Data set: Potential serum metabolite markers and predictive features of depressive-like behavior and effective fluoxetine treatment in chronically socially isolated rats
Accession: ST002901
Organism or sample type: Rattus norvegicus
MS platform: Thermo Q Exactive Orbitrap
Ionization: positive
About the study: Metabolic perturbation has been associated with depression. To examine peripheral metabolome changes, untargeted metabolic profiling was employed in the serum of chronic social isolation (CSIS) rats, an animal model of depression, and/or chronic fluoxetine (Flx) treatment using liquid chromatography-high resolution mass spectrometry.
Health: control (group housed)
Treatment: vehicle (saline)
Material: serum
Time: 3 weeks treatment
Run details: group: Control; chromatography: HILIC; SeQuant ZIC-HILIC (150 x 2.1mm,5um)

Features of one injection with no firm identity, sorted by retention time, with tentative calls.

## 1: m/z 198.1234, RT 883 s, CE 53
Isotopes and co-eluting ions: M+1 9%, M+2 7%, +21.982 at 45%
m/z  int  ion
70.0655  100  C4H8N+ loss of C5H8N2O2
84.0558  55  C3H6N3+ loss of C6H10O2
136.0877  29  C7H10N3+ loss of C2H6O2
154.0978  22  C7H12N3O+ loss of C2H4O
70.0623  14
96.0633  13
107.9283  12
59.9168  10
Assignment: Tentative composition C9H16N3O2+. Confidence 0.85.

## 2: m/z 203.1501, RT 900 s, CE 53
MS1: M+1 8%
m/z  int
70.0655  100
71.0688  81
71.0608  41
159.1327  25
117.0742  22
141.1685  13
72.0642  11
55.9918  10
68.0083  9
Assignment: Likely formula C8H18N4O2 ([M+H]+, ion C8H19N4O2+). Much of the strong signal is not assigned to this ion.

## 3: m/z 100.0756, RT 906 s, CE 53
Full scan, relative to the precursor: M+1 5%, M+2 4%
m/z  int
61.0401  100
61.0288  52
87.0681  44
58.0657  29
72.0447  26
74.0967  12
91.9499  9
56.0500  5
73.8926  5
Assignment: Ion formula C5H10NO+; adduct and structure open. Much of the strong signal is not assigned to this ion.

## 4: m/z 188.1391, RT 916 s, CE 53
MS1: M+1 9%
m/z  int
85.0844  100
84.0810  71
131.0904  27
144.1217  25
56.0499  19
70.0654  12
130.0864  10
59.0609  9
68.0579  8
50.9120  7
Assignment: Ion formula C8H18N3O2+; adduct and structure open. Much of the strong signal is not assigned to this ion.

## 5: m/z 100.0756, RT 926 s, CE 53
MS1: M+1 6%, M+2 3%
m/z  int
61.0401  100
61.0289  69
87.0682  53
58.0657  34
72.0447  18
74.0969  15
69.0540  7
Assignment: Ion formula C5H10NO+; adduct and structure open. Much of the strong signal is not assigned to this ion.

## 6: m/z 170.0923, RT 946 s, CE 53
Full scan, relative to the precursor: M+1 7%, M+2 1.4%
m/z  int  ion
124.0874  100  C6H10N3+ loss of CH2O2
83.0607  42  C4H7N2+ (*c1cn(C)cn1)
81.0450  38  C4H5N2+ (*c1cn(C)cn1)
56.0501  35  C3H6N+ loss of C4H6N2O2
96.0686  32
97.0766  17  C5H9N2+ (*Cc1cn(C)cn1)
109.0765  16  C6H9N2+ loss of CH3NO2
170.0932  14  precursor
68.0498  9  C4H6N+ loss of C3H6N2O2
84.0811  6  C5H10N+ loss of C2H2N2O2
95.0606  6  C5H7N2+ (*Cc1cn(C)cn1)
153.1028  4
82.0526  4
93.0452  4
107.0606  4
90.9611  3
118.9596  3
Assignment: [M+H]+ of C7H11N3O2, probably 1-Methyl-L-histidine, Cn1cnc(CC(N)C(=O)O)c1. Confidence 0.88.
Structure candidates for C7H11N3O2 [M+H]+, most likely first: 1-Methyl-L-histidine, Cn1cnc(CC(N)C(=O)O)c1: 88%; something else: 12%

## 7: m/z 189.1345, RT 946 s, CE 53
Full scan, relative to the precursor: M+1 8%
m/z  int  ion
70.0656  100  C4H8N+ loss of C3H9N3O2
71.0687  80
84.0810  21  C5H10N+ loss of C2H7N3O2
167.2052  18
Assignment: Likely formula C7H16N4O2 ([M+H]+, ion C7H17N4O2+). Class: Carboxylic acids and derivatives. Confidence 0.73.

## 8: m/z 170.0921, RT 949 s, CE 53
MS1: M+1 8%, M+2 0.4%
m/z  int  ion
125.0910  100
72.0446  56  C3H6NO+ loss of C4H6N2O
84.0641  33
56.0500  31  C3H6N+ loss of C4H6N2O2
82.0484  30
81.0450  28  C4H5N2+ loss of C3H7NO2
83.0605  27  C4H7N2+ loss of C3H5NO2
97.0713  27
55.0547  26  C4H7+ loss of C3H5N3O2
84.0812  21  C5H10N+ loss of C2H2N2O2
96.0686  21
124.0875  20  C6H10N3+ loss of CH2O2
57.0533  19
98.0799  17
110.0800  13
95.0607  12  C5H7N2+ loss of C2H5NO2
89.0712  12  C3H9N2O+ loss of C4H3NO
69.0531  9
83.0564  7
68.0500  6  C4H6N+ loss of C3H6N2O2
97.0666  6
108.0647  6
Assignment: Likely formula C7H11N3O2 ([M+H]+, ion C7H12N3O2+). Class: Carboxylic acids and derivatives. Confidence 0.79.
Structure candidates, most likely first: 1-Methyl-L-histidine, Cn1cnc(CC(N)C(=O)O)c1 as [M+H]+: 37%; 3-methylhistidine, C[n+]1c[nH]cc1CC(N)C(=O)O as [M+H]+: 7%; N-Methylhistidine, CNC(Cc1cnc[nH]1)C(=O)O as [M+H]+: 3%; something else: 53%

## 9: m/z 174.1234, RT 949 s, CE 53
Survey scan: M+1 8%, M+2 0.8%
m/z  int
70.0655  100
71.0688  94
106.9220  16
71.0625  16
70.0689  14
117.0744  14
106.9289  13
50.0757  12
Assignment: Ion formula C7H16N3O2+; adduct and structure open. This scan alone may not settle the call. Much of the strong signal is not assigned to this ion.

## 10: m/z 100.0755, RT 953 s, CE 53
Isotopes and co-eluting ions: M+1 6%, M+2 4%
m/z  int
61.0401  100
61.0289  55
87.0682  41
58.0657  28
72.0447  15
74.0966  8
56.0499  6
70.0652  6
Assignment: Ion formula C5H10NO+; adduct and structure open. Much of the strong signal is not assigned to this ion.

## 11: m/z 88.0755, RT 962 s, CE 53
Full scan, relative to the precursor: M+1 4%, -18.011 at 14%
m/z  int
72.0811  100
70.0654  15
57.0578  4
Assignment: Likely formula C4H9NO ([M+H]+, ion C4H10NO+).

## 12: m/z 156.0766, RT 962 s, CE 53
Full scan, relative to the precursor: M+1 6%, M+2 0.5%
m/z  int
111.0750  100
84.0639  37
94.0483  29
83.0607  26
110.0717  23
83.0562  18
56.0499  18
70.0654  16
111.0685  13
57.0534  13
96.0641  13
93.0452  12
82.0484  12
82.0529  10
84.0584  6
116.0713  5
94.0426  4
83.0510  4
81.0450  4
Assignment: Ion formula C6H10N3O2+; adduct and structure open. Much of the strong signal is not assigned to this ion.

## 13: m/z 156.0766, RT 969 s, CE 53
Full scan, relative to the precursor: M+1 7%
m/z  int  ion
110.0717  100  C5H8N3+ histidine immonium
83.0607  55  C4H7N2+ (*Cc1c[nH]cn1)
112.0783  36
93.0450  36  C5H5N2+ loss of CH5NO2
82.0529  24
56.0499  22  C3H6N+ loss of C3H4N2O2
84.0636  22
111.0750  14
95.0517  11
112.0718  11
57.0534  9
81.0451  8  C4H5N2+ (*Cc1c[nH]cn1)
94.0482  7
95.0606  7  C5H7N2+ loss of CH3NO2
84.0593  6
85.0672  6
68.0499  6  C4H6N+ loss of C2H4N2O2
115.0545  5
85.0613  4
100.9471  4
Assignment: [M+H]+ of C6H9N3O2, probably histidine, NC(Cc1c[nH]cn1)C(=O)O. Confidence 0.79.
Structure candidates for C6H9N3O2 [M+H]+, most likely first: histidine, NC(Cc1c[nH]cn1)C(=O)O: 79%; [2-amino-2-(1H-imidazol-5-yl)ethyl] formate, NC(COC=O)c1cnc[nH]1: 8%; something else: 13%

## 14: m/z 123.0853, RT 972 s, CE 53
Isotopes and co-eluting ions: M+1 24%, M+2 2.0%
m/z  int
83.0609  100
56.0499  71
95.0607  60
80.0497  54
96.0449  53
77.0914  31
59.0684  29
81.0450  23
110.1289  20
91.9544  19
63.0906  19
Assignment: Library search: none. No formula scored well.

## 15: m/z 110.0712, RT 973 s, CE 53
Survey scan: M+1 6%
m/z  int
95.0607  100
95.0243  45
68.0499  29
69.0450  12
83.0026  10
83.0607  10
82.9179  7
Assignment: Ion formula C5H8N3+; adduct and structure open. May be an in-source fragment.
